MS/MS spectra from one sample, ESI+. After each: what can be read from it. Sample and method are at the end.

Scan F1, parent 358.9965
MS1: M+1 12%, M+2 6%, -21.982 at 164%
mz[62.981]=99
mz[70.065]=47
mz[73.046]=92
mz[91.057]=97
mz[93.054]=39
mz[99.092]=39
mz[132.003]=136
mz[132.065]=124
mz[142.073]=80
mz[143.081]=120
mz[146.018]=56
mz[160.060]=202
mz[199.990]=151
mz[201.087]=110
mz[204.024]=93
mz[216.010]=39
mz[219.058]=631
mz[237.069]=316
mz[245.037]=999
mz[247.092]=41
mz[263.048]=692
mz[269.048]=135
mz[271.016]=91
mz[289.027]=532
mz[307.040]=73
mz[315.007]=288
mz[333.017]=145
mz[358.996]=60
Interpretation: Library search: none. No confident formula. Losses from the precursor: CO2 to 315.007. Eluted at 1.3 min. Collision energy 35.

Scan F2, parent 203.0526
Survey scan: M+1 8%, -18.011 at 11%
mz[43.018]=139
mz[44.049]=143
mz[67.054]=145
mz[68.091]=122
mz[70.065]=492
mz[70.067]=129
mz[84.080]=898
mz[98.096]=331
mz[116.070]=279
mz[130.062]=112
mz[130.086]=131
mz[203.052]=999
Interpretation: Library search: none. No confident formula. Eluted at 1.3 min. Collision energy 35.

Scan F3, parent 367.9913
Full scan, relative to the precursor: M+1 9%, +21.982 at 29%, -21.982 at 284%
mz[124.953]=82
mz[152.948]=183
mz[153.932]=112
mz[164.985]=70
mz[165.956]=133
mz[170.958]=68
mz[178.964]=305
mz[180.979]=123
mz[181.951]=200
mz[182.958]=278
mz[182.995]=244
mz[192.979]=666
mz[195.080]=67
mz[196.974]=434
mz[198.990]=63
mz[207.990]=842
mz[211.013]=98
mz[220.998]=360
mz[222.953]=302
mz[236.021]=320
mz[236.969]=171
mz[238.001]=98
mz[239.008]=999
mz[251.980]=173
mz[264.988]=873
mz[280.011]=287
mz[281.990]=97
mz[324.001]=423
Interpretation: Probably not a sample metabolite as such: iron adduct ion, FeC9H14NO11+. Confidence 0.84. Eluted at 1.3 min. Collision energy 35.

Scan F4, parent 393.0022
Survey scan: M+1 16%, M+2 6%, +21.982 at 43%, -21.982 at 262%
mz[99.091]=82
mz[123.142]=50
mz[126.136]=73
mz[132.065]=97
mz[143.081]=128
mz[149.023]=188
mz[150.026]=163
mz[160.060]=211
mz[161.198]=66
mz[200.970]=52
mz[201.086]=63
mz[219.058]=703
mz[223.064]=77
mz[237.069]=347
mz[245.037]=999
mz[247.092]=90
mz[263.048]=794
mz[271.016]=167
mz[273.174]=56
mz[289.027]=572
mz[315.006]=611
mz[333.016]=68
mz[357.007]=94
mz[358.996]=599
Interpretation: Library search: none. No confident formula. Eluted at 1.3 min. Collision energy 35.

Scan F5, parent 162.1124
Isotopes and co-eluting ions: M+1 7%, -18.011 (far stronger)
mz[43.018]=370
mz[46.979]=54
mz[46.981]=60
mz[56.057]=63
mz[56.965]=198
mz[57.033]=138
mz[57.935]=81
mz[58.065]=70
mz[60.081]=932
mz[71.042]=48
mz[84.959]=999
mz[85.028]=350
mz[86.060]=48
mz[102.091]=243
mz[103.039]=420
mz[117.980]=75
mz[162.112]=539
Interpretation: Composition C7H16NO3+; not identified further. Confidence 1.00. Eluted at 1.3 min. Collision energy 35.
Peaks:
m/z 162.112 C7H16NO3+ (precursor)
m/z 103.039 C4H7O3+
m/z 102.091 C5H12NO+
m/z 86.060 C4H8NO+
m/z 85.028 C4H5O2+
m/z 60.081 C3H10N+
m/z 58.065 C3H8N+
m/z 57.033 C3H5O+
m/z 43.018 C2H3O+

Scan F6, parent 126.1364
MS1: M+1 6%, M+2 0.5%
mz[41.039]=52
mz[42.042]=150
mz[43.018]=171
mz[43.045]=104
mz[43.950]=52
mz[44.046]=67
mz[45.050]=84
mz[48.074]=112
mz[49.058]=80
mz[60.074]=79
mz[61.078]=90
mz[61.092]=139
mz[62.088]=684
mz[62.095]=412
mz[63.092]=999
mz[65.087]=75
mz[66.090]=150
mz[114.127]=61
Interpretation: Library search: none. No confident formula. Eluted at 1.3 min. Collision energy 35.

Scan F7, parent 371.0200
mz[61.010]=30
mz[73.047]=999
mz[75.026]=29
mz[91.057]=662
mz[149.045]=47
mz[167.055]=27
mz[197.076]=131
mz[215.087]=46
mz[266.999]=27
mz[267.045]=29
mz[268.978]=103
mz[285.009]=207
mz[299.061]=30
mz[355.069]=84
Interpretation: Likely siloxane background ion. Confidence 0.95. The spectrum may be mixed. Eluted at 1.4 min. Collision energy 35.

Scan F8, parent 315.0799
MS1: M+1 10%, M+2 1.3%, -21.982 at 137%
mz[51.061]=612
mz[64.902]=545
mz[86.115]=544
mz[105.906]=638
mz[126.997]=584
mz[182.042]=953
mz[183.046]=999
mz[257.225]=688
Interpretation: Composition C10H16N2NaO8+; not identified further. Another ion of the same compound would help confirm this. Some main peaks are unassigned, so the spectrum may be mixed. Eluted at 1.4 min. Collision energy 35.

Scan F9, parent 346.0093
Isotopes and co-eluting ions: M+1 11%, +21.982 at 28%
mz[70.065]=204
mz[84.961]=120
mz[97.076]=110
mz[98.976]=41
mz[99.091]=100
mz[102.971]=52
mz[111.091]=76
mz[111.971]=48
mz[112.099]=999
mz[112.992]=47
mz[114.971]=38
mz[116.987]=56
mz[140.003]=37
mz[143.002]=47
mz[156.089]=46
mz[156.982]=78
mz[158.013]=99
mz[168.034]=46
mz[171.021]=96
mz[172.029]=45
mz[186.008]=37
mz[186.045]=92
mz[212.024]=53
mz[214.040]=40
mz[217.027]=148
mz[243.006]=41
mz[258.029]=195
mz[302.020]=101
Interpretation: Likely metal adduct ion. Confidence 0.73. Eluted at 1.4 min. Collision energy 35.

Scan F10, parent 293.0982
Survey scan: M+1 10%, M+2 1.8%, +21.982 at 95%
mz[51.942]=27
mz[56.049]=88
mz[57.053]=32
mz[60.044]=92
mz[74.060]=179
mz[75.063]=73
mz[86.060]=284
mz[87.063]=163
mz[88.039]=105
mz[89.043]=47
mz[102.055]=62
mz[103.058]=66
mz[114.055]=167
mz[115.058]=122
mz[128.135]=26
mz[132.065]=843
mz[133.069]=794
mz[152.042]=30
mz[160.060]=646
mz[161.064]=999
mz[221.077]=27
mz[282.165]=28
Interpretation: [M+H]+ of C10H16N2O8, probably EDTA, O=C(O)CN(CCN(CC(=O)O)CC(=O)O)CC(=O)O. Confidence 0.73. Eluted at 1.4 min. Collision energy 35.
Peaks:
m/z 160.060 C6H10NO4+ from *CCN(CC(=O)O)CC(=O)O
m/z 132.065 C5H10NO3+
m/z 114.055 C5H8NO2+
m/z 102.055 C4H8NO2+
m/z 88.039 C3H6NO2+
m/z 86.060 C4H8NO+
m/z 74.060 C3H8NO+
m/z 60.044 C2H6NO+
m/z 56.049 C3H6N+
Structure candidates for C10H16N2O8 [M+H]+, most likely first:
EDTA, O=C(O)CN(CCN(CC(=O)O)CC(=O)O)CC(=O)O (0.73)
something else (0.27)

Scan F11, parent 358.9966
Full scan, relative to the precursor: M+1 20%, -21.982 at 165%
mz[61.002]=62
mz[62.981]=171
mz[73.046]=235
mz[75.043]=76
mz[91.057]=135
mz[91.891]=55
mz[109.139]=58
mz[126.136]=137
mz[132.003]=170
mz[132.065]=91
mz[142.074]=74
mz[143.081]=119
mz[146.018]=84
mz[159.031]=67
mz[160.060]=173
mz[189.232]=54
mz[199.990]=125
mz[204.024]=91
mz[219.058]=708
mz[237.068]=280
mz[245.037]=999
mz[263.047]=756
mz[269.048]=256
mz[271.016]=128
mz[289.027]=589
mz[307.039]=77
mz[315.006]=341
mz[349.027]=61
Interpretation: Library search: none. No confident formula. Losses from the precursor: CO2 to 315.006. Eluted at 1.4 min. Collision energy 35.

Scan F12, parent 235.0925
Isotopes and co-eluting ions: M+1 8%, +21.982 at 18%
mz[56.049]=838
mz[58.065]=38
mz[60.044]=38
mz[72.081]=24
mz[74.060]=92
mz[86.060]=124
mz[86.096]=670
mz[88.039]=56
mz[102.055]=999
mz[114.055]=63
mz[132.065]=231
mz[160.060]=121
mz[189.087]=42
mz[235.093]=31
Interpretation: Tentatively Ethylenediaminetriacetic acid, O=C(O)CNCCN(CC(=O)O)CC(=O)O (C8H14N2O6, [M+H]+). Likely class: Carboxylic acids and derivatives. Confidence 0.68. Eluted at 1.4 min. Collision energy 35.
Peaks:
m/z 235.093 C8H15N2O6+ (precursor)
m/z 189.087 C7H13N2O4+
m/z 160.060 C6H10NO4+
m/z 132.065 C5H10NO3+
m/z 114.055 C5H8NO2+
m/z 102.055 C4H8NO2+
m/z 88.039 C3H6NO2+
m/z 86.096 C5H12N+
m/z 86.060 C4H8NO+
m/z 74.060 C3H8NO+
m/z 56.049 C3H6N+
Structure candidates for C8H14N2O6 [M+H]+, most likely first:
Ethylenediaminetriacetic acid, O=C(O)CNCCN(CC(=O)O)CC(=O)O (0.68)
something else (0.32)

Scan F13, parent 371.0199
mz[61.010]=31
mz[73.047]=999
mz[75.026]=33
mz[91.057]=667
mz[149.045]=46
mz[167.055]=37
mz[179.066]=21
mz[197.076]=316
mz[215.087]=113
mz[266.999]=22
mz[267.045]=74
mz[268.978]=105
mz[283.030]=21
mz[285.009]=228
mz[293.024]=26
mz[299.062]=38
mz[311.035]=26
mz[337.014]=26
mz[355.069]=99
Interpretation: Likely siloxane background ion. Confidence 0.95. The spectrum may be mixed. Eluted at 1.4 min. Collision energy 35.

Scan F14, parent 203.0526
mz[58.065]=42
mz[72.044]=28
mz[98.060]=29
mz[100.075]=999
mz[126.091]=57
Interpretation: Best ion formula, uncertain: C6H12NaO6+. Some main peaks are unassigned, so the spectrum may be mixed. Eluted at 1.4 min. Collision energy 35.

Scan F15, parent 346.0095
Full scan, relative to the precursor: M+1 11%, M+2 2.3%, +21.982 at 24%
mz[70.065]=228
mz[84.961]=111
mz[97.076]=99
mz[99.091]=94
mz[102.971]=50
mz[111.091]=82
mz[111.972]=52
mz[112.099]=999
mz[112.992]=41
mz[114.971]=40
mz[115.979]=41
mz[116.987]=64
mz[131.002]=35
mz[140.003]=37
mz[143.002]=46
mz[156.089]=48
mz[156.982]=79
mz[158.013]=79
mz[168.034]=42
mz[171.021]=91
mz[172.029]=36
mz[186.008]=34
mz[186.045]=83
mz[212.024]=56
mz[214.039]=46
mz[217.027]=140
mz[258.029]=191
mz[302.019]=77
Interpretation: Likely metal adduct ion. Confidence 0.73. Eluted at 1.4 min. Collision energy 35.

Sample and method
Species: Homo sapiens
Mass spectrometer: Thermo Orbitrap Fusion Lumos Tribrid
Study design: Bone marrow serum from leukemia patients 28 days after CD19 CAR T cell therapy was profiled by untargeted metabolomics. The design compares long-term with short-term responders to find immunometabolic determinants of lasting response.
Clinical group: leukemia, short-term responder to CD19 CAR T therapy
Method: reversed-phase positive
Time: day 28 after CAR T infusion
Treatment: CD19 CAR T cell therapy
Material: bone marrow serum
Study: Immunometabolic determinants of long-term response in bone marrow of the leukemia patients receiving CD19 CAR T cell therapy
